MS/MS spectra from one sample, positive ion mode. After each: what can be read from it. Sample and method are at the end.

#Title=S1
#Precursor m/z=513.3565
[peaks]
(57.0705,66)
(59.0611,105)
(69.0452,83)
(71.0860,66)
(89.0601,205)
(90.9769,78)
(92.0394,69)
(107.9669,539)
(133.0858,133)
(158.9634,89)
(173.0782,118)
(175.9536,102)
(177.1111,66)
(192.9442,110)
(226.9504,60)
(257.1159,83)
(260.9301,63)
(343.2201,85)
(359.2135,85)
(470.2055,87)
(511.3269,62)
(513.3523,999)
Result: Small ions: 89.0601 C4H9O2+, 71.0860 C5H11+, 69.0452 C3H5N2+, 59.0611 C2H7N2+, 57.0705 C4H9+. It comes off at 20.1 min.

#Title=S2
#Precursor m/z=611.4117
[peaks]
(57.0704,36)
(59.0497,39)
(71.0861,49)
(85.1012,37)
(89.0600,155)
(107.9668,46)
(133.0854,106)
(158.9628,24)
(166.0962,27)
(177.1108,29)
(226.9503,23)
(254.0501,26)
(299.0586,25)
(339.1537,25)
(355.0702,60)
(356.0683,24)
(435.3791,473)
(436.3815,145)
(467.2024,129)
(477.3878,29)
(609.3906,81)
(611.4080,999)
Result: Small ions: 89.0600 C4H9O2+, 85.1012 C6H13+, 71.0861 C5H11+, 59.0497 C3H7O+, 57.0704 C4H9+. It comes off at 20.1 min.

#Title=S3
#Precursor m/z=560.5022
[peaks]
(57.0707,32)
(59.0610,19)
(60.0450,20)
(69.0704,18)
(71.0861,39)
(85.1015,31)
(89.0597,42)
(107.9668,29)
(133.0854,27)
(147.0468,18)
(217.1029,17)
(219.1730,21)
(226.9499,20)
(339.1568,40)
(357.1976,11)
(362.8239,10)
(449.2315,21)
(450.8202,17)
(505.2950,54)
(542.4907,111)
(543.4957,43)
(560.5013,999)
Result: Small ions: 89.0597 C4H9O2+, 85.1015 C6H13+, 71.0861 C5H11+, 60.0450 C2H6NO+, 57.0707 C4H9+. It comes off at 20.2 min.

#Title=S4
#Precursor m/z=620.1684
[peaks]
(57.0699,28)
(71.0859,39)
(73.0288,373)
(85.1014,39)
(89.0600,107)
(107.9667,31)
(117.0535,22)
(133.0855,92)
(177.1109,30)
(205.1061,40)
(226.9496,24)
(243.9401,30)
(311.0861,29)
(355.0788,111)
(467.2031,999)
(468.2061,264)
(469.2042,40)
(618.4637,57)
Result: Small ions: 89.0600 C4H9O2+, 73.0288 C3H5O2+. It comes off at 20.2 min.

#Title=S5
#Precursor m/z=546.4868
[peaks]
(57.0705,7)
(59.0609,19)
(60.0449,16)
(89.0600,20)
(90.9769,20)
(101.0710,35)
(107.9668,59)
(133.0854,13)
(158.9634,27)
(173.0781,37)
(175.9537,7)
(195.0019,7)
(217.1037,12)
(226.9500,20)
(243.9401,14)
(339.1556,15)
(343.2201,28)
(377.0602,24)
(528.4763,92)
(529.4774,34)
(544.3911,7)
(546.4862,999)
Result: Small ions: 101.0710 C4H9N2O+, 89.0600 C4H9O2+, 60.0449 C2H6NO+, 59.0609 C2H7N2+, 57.0705 C4H9+. It comes off at 20.2 min.

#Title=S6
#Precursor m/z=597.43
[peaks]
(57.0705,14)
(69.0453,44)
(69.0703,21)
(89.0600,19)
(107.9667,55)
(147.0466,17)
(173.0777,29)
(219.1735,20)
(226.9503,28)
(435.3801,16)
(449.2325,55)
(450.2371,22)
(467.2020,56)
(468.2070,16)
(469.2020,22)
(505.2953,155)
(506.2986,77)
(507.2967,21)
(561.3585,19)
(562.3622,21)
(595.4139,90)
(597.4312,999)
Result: Small ions: 89.0600 C4H9O2+, 69.0703 C5H9+, 69.0453 C3H5N2+, 57.0705 C4H9+. It comes off at 20.2 min.

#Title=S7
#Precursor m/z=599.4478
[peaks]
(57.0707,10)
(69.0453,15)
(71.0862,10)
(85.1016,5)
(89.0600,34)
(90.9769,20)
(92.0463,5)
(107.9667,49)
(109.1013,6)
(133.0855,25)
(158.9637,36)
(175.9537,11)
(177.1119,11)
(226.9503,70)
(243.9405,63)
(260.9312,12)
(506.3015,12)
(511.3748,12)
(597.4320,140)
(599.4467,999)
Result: Small ions: 89.0600 C4H9O2+, 71.0862 C5H11+, 69.0453 C3H5N2+, 57.0707 C4H9+. It comes off at 20.3 min.

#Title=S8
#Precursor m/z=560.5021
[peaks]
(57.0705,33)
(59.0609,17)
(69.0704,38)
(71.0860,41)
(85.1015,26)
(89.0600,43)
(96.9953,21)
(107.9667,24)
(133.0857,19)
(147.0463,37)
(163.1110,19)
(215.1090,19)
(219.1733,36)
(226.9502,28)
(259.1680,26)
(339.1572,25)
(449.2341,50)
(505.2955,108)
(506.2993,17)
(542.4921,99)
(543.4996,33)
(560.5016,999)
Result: Small ions: 89.0600 C4H9O2+, 85.1015 C6H13+, 71.0860 C5H11+, 69.0704 C5H9+, 57.0705 C4H9+. It comes off at 20.3 min.

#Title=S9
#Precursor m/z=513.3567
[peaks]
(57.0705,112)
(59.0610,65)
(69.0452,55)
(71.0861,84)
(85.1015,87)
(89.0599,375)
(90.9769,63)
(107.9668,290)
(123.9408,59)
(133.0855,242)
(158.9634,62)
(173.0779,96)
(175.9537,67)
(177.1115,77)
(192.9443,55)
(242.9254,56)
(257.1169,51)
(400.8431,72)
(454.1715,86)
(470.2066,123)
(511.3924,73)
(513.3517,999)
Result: Small ions: 89.0599 C4H9O2+, 85.1015 C6H13+, 71.0861 C5H11+, 59.0610 C2H7N2+, 57.0705 C4H9+. It comes off at 20.4 min.

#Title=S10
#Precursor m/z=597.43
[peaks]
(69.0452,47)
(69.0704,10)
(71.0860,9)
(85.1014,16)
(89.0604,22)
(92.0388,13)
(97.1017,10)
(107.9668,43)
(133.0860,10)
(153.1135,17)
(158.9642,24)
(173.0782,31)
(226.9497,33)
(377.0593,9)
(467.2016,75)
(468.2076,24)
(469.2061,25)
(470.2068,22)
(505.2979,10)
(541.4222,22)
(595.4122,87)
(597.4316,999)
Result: Small ions: 153.1135 C7H13N4+, 97.1017 C7H13+, 89.0604 C4H9O2+, 85.1014 C6H13+, 69.0452 C3H5N2+. It comes off at 20.4 min.

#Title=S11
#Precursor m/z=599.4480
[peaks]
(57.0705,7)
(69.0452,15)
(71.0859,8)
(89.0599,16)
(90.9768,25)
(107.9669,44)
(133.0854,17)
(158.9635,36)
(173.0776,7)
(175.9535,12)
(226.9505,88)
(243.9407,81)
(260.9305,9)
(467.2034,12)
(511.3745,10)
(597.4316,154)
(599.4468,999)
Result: Small ions: 89.0599 C4H9O2+, 71.0859 C5H11+, 69.0452 C3H5N2+. It comes off at 20.4 min.

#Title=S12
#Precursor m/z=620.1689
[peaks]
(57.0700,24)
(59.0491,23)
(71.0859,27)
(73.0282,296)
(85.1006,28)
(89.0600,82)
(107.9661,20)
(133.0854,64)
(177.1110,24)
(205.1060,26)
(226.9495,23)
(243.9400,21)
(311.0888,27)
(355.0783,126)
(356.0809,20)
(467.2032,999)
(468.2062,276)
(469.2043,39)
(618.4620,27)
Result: Small ions: 89.0600 C4H9O2+, 73.0282 C3H5O2+. It comes off at 20.5 min.

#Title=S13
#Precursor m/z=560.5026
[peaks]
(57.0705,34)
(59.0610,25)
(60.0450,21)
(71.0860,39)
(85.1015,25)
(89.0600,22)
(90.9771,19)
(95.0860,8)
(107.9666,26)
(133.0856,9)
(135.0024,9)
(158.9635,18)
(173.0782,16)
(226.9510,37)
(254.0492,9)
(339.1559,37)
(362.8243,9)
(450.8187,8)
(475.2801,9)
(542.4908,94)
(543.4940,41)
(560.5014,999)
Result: Small ions: 89.0600 C4H9O2+, 85.1015 C6H13+, 71.0860 C5H11+, 59.0610 C2H7N2+, 57.0705 C4H9+. It comes off at 20.5 min.

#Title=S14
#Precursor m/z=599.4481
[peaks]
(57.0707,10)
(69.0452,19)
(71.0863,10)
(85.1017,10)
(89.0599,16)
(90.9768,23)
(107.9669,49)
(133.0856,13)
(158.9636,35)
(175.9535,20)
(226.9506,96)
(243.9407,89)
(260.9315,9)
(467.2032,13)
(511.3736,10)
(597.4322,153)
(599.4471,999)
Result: Small ions: 89.0599 C4H9O2+, 85.1017 C6H13+, 71.0863 C5H11+, 69.0452 C3H5N2+, 57.0707 C4H9+. It comes off at 20.5 min.

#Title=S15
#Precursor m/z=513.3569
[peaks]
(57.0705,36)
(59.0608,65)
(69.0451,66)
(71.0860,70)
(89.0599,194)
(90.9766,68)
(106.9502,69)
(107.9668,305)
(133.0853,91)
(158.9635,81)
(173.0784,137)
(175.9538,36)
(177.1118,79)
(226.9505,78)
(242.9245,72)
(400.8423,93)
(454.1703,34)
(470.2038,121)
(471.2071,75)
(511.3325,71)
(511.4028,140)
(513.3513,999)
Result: Small ions: 89.0599 C4H9O2+, 71.0860 C5H11+, 69.0451 C3H5N2+, 59.0608 C2H7N2+, 57.0705 C4H9+. It comes off at 20.5 min.

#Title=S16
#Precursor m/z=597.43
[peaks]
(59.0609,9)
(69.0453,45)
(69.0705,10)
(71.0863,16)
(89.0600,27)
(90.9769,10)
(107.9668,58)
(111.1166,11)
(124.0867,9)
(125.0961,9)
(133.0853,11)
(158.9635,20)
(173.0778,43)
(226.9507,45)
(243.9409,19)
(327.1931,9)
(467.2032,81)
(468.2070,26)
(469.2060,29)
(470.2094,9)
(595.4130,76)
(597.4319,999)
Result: Small ions: 111.1166 C8H15+, 89.0600 C4H9O2+, 71.0863 C5H11+, 69.0705 C5H9+, 69.0453 C3H5N2+. It comes off at 20.5 min.

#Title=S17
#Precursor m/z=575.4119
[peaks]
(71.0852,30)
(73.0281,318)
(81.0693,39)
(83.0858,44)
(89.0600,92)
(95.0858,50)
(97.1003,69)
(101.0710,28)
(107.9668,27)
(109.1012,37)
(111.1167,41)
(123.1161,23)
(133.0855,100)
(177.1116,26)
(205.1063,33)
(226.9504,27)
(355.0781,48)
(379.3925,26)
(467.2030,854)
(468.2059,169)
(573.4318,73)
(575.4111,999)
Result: Small ions: 95.0858 C7H11+, 89.0600 C4H9O2+, 83.0858 C6H11+, 73.0281 C3H5O2+. It comes off at 20.5 min.

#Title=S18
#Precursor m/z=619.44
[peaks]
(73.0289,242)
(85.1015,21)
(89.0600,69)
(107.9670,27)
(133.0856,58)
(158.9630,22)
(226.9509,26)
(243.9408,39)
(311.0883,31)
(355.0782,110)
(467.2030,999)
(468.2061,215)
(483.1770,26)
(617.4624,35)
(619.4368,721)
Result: Small ions: 89.0600 C4H9O2+, 73.0289 C3H5O2+. It comes off at 20.5 min.

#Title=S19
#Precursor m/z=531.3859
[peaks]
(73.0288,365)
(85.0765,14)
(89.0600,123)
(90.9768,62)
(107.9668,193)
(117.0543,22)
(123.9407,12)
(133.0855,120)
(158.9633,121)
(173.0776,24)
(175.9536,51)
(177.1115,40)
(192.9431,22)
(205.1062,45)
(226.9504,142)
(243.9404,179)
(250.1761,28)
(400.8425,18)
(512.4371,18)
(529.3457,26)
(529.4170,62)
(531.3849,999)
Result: Small ions: 117.0543 C5H9O3+, 89.0600 C4H9O2+, 73.0288 C3H5O2+. It comes off at 20.5 min.

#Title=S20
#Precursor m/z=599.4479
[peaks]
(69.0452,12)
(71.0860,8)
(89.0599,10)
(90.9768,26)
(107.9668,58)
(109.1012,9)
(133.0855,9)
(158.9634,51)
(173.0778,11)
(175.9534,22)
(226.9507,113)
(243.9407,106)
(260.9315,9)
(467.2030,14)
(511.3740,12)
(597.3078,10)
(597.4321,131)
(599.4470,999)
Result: Small ions: 109.1012 C8H13+, 89.0599 C4H9O2+, 71.0860 C5H11+, 69.0452 C3H5N2+. It comes off at 20.6 min.

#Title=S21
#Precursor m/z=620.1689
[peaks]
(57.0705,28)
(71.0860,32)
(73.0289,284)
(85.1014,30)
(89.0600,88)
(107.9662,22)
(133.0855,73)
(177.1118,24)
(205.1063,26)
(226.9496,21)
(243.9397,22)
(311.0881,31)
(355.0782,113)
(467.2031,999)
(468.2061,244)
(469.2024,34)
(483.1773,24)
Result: Small ions: 89.0600 C4H9O2+, 73.0289 C3H5O2+. It comes off at 20.6 min.

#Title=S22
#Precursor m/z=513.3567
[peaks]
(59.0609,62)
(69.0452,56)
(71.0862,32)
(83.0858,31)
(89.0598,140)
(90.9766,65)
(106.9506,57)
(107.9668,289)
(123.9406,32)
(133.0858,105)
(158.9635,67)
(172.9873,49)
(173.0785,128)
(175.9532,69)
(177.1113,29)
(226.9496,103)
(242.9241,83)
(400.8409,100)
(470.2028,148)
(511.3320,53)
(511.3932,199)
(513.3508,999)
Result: Small ions: 89.0598 C4H9O2+, 83.0858 C6H11+, 71.0862 C5H11+, 69.0452 C3H5N2+, 59.0609 C2H7N2+. It comes off at 20.6 min.

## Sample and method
Organism: Nostoc punctiforme
Acquired on: Q Exactive
Study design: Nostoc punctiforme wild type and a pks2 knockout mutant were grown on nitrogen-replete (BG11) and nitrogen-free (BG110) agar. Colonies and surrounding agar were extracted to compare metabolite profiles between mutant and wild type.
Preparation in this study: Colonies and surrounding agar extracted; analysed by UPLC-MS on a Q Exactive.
Extract: colony and surrounding agar
Genotype: pks2 knockout
Strain: ATCC 29133 (PCC 73102)
Project: Nostoc punctiforme ATCC 29133
